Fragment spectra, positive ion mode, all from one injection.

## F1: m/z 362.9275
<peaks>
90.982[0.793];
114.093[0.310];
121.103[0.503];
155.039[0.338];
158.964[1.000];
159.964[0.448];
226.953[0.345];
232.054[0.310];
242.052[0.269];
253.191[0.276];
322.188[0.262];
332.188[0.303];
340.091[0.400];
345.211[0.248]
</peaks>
Reads as inorganic or metal-containing ion. A better scan would help confirm this. (p = 0.74). RT 9.8 min.

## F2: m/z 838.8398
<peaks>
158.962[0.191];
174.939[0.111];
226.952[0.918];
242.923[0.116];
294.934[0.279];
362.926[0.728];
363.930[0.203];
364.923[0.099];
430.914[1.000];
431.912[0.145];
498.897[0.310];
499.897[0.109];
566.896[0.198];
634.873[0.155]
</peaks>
Reads as salt cluster ion (C12H8O20F6Na11+). A better scan would help confirm this. (p = 0.91). RT 9.9 min.

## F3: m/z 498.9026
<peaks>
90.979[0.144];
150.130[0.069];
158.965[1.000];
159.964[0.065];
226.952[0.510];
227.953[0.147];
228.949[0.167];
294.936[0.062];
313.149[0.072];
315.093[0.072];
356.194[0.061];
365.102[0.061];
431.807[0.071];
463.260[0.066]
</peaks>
Reads as inorganic or metal-containing ion. A better scan would help confirm this. (p = 0.74). RT 9.9 min.

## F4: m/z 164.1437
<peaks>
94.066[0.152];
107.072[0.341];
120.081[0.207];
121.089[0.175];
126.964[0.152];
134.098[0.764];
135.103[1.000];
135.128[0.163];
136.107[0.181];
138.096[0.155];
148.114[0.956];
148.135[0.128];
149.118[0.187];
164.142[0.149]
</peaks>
C11H18N+; most likely C11H17N as [M+H]+. No structure assigned. Much of the strong signal is not assigned to this ion. RT 10.0 min.

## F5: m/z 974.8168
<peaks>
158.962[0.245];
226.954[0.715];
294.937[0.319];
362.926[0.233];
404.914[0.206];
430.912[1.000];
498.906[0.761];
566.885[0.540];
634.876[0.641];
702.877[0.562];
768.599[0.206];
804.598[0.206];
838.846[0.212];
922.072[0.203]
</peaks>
Ion formula probably C63H108NO6+. Much of the strong signal is not assigned to this ion. RT 10.2 min.

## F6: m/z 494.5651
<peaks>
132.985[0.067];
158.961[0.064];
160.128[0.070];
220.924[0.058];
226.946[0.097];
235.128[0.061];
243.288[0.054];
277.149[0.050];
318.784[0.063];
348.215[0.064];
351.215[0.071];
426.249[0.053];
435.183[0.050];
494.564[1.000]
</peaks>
Ion formula probably C34H72N+. A better scan would help confirm this. RT 10.4 min.

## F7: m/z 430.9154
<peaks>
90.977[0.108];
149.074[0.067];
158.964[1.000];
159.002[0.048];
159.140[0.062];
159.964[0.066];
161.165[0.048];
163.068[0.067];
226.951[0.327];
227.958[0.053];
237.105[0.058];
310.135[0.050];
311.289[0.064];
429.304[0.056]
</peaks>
Reads as inorganic or metal-containing ion. (p = 0.80). RT 10.4 min.

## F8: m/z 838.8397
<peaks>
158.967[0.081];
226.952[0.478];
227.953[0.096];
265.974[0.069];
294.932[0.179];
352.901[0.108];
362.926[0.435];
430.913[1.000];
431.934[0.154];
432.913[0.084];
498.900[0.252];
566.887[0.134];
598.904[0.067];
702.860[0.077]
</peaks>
Reads as salt cluster ion (C12H8O20F6Na11+). A better scan would help confirm this. (p = 0.91). RT 10.4 min.

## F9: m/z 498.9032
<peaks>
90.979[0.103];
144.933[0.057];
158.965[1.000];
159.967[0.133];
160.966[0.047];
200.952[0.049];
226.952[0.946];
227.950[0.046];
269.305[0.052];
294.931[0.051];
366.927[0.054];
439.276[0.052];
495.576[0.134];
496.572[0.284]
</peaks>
Reads as inorganic or metal-containing ion. (p = 0.80). RT 10.5 min.

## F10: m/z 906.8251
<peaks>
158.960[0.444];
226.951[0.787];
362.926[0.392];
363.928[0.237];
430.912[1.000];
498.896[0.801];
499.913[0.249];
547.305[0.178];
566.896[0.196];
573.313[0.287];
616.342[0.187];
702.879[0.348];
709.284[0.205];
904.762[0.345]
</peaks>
Reads as salt cluster ion (C13H13O26Na14+). A better scan would help confirm this. (p = 0.88). RT 10.6 min.

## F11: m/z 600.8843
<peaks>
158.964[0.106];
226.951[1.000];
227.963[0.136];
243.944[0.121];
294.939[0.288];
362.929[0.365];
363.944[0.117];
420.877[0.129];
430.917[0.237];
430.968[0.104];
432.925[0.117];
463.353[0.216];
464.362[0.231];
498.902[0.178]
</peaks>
Reads as inorganic or metal-containing ion. A better scan would help confirm this. (p = 0.78). RT 10.6 min.

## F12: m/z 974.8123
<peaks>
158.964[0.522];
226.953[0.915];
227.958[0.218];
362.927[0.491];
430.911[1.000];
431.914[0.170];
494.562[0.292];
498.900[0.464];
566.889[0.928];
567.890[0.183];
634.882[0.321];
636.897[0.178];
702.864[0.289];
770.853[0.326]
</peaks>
Ion formula probably C63H108NO6+. A better scan would help confirm this. Much of the strong signal is not assigned to this ion. RT 10.7 min.

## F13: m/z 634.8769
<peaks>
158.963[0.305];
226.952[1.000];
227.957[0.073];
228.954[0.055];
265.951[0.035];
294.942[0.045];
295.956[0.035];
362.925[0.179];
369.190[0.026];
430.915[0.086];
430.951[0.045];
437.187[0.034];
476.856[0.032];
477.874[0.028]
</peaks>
Reads as inorganic or metal-containing ion. (p = 0.80). RT 10.8 min.

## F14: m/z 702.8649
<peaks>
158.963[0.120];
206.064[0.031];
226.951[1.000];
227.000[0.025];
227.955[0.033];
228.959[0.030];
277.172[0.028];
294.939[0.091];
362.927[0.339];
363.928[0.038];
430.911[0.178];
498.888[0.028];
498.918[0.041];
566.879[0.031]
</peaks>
Reads as salt cluster ion (C7H14O21P2Na9+). A better scan would help confirm this. (p = 0.63). RT 10.9 min.

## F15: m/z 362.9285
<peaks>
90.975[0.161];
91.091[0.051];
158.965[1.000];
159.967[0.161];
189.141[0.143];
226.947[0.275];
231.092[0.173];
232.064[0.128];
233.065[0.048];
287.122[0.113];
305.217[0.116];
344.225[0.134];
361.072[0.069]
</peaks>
Reads as inorganic or metal-containing ion. (p = 0.80). RT 10.9 min.

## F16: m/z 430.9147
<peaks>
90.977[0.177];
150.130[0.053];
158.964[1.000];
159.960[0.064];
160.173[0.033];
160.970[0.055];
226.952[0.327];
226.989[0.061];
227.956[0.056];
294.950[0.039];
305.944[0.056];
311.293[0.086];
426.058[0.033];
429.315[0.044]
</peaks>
Reads as salt cluster ion (C6H6O12Na7+). (p = 0.84). RT 11.0 min.

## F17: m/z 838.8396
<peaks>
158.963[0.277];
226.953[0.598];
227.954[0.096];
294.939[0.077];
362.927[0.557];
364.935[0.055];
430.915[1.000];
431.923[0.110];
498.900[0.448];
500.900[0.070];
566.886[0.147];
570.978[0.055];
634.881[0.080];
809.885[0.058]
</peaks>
Reads as salt cluster ion (C12H8O20F6Na11+). (p = 0.92). RT 11.0 min.

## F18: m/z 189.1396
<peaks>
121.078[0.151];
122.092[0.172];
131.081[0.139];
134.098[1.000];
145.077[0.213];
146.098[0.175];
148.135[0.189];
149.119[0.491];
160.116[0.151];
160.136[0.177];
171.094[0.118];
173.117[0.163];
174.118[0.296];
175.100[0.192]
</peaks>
Ion formula probably C12H17N2+. A better scan would help confirm this. (p = 0.70). RT 11.1 min.
Annotated peaks: 134.098 = C9H12N+ | 145.077 = C9H9N2+ | 146.098 = C10H12N+

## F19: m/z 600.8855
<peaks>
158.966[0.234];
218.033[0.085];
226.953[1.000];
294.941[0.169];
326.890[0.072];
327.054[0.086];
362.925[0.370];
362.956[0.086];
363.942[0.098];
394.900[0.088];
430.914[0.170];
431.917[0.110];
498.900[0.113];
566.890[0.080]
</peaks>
Reads as inorganic or metal-containing ion. A better scan would help confirm this. (p = 0.78). RT 11.3 min.

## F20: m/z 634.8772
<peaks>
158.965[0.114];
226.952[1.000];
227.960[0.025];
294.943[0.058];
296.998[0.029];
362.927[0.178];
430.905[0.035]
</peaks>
Reads as inorganic or metal-containing ion. (p = 0.80). RT 11.4 min.

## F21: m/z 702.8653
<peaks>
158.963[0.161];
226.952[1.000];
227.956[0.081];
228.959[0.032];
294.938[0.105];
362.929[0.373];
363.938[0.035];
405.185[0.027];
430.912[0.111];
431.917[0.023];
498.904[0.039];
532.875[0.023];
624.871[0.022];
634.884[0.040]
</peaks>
Reads as salt cluster ion (C7H14O21P2Na9+). A better scan would help confirm this. (p = 0.58). RT 11.4 min.

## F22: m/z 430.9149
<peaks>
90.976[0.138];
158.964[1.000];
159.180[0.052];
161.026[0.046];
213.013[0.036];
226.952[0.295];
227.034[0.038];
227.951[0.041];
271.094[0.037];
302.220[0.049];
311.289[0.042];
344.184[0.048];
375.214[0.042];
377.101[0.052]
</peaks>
Reads as inorganic or metal-containing ion. (p = 0.80). RT 11.5 min.

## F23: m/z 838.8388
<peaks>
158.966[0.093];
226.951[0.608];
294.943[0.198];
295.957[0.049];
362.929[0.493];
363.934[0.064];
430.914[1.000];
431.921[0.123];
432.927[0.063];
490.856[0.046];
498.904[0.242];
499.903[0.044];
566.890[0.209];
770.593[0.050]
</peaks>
Reads as salt cluster ion (C12H12O24Na13+). (p = 0.71). RT 11.6 min.

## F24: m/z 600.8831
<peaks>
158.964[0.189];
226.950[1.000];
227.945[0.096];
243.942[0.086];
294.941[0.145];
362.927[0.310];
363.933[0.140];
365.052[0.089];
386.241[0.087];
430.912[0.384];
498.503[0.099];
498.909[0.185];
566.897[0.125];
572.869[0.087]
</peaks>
Reads as inorganic or metal-containing ion. A better scan would help confirm this. (p = 0.78). RT 11.7 min.

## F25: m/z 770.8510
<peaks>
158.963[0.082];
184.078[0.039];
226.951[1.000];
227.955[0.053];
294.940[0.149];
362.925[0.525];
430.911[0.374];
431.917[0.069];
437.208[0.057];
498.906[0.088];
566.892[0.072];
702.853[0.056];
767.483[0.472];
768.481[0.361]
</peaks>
Reads as salt cluster ion (C11H7O18F6Na10+). (p = 0.90). RT 11.8 min.

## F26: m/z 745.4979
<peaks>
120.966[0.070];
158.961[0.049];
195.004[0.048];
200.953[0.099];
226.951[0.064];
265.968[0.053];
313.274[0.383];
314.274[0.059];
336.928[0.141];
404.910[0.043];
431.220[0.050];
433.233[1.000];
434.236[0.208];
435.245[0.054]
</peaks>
Ion formula probably C38H75NaO10P+. RT 11.8 min.
Annotated peaks: 313.274 = C19H37O3+

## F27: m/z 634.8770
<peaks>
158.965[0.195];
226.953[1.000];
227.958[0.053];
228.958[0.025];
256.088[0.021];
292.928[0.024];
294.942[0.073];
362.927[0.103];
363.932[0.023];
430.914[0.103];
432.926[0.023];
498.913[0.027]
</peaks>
Reads as inorganic or metal-containing ion. (p = 0.80). RT 11.9 min.

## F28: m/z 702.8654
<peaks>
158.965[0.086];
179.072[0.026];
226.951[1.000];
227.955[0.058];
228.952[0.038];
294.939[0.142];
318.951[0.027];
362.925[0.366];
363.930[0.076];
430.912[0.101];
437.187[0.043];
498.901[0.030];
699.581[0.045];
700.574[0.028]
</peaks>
Reads as salt cluster ion (C7H14O21P2Na9+). A better scan would help confirm this. (p = 0.62). RT 12.0 min.

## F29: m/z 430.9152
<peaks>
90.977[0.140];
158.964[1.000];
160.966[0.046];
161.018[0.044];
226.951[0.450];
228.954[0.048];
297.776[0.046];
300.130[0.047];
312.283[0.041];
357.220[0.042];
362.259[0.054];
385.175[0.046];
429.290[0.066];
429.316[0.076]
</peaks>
Reads as inorganic or metal-containing ion. (p = 0.80). RT 12.0 min.

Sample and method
Study organism: Scleractinia
MS platform: maXis
Preparation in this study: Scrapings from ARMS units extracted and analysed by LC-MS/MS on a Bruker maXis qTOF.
Method: maXis qTOF LC-MS
Setting: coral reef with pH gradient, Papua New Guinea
Material: ARMS unit scrapings
Dataset: Papua New Guinea pH gradient ARMS
Repository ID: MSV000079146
